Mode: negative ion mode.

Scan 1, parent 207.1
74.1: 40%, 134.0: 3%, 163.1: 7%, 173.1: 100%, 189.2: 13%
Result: Best ion formula, uncertain: C10H11N2OS-. May be an in-source fragment. Elutes at 1644 s. Collision energy 35.

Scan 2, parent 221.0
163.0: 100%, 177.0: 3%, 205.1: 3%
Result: Best ion formula, uncertain: C8H5Cl2O3-. The selected precursor is its M+2 isotope peak. Elutes at 1639 s. Collision energy 35.

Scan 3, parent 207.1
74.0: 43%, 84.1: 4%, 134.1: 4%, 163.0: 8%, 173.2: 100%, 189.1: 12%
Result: Best ion formula, uncertain: C10H11N2OS-. May be an in-source fragment. Elutes at 1646 s. Collision energy 35.

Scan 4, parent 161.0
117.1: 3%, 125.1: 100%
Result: Best ion formula, uncertain: C6H3Cl2O-. May be an in-source fragment. Elutes at 1651 s. Collision energy 35.

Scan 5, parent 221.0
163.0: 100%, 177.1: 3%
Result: Best ion formula, uncertain: C8H5Cl2O3-. The selected precursor is its M+2 isotope peak. Elutes at 1663 s. Collision energy 35.

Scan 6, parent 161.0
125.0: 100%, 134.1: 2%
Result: Ion formula C6H3Cl2O-; adduct and structure open. May be an in-source fragment. Elutes at 1641 s. Collision energy 35.

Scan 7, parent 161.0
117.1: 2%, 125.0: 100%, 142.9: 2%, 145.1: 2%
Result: Ion formula C6H3Cl2O-; adduct and structure open. May be an in-source fragment. Elutes at 1662 s. Collision energy 35.

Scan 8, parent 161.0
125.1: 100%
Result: Ion formula C6H3Cl2O-; adduct and structure open. May be an in-source fragment. Elutes at 1649 s. Collision energy 35.

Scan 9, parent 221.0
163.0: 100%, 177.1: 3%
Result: Best ion formula, uncertain: C8H5Cl2O3-. The selected precursor is its M+2 isotope peak. Elutes at 1658 s. Collision energy 35.

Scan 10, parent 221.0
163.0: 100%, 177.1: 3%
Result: Ion formula C8H5Cl2O3-; adduct and structure open. The selected precursor is its M+2 isotope peak. Elutes at 1642 s. Collision energy 35.

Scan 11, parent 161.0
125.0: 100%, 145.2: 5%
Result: Best ion formula, uncertain: C6H3Cl2O-. May be an in-source fragment. Elutes at 1667 s. Collision energy 35.

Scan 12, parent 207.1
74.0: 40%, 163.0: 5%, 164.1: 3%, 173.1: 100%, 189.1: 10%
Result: Best ion formula, uncertain: C10H11N2OS-. May be an in-source fragment. Elutes at 1643 s. Collision energy 35.

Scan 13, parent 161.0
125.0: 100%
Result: Best ion formula, uncertain: C6H3Cl2O-. May be an in-source fragment. Elutes at 1642 s. Collision energy 35.

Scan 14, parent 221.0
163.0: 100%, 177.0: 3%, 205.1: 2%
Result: Best ion formula, uncertain: C8H5Cl2O3-. The selected precursor is its M+2 isotope peak. Elutes at 1647 s. Collision energy 35.

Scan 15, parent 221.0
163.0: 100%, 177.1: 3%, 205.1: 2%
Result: Tentatively 2,4-Dichlorophenoxyacetic acid, O=C(O)COc1ccc(Cl)cc1Cl or a related isomer (C8H6Cl2O3, [M-H]-). The selected precursor is its M+2 isotope peak. Elutes at 1653 s. Collision energy 35.

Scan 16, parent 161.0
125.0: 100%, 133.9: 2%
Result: Best ion formula, uncertain: C6H3Cl2O-. May be an in-source fragment. Elutes at 1648 s. Collision energy 35.

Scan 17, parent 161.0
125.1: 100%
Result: Best ion formula, uncertain: C6H3Cl2O-. May be an in-source fragment. Elutes at 1644 s. Collision energy 35.

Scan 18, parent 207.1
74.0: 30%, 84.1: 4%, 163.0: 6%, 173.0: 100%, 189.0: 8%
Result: Best ion formula, uncertain: C10H11N2OS-. May be an in-source fragment. Elutes at 1648 s. Collision energy 35.

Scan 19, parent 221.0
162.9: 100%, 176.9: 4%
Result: Ion formula C8H5Cl2O3-; adduct and structure open. The selected precursor is its M+2 isotope peak. Elutes at 1656 s. Collision energy 35.

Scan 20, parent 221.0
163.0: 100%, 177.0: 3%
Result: Ion formula C8H5Cl2O3-; adduct and structure open. The selected precursor is its M+2 isotope peak. Elutes at 1644 s. Collision energy 35.

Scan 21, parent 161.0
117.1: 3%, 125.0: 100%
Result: Ion formula C6H3Cl2O-; adduct and structure open. May be an in-source fragment. Elutes at 1656 s. Collision energy 35.

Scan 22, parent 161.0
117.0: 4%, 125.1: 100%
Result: Ion formula C6H3Cl2O-; adduct and structure open. May be an in-source fragment. Elutes at 1639 s. Collision energy 35.

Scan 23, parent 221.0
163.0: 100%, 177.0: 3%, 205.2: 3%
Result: Best ion formula, uncertain: C8H5Cl2O3-. The selected precursor is its M+2 isotope peak. Elutes at 1667 s. Collision energy 35.

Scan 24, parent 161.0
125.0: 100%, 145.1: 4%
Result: Likely inorganic or metal-containing ion. Elutes at 1664 s. Collision energy 35.

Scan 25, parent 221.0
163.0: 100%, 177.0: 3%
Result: Ion formula C8H5Cl2O3-; adduct and structure open. The selected precursor is its M+2 isotope peak. Elutes at 1649 s. Collision energy 35.

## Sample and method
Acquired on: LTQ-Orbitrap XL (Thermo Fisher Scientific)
Sample: a blank or control run
Study: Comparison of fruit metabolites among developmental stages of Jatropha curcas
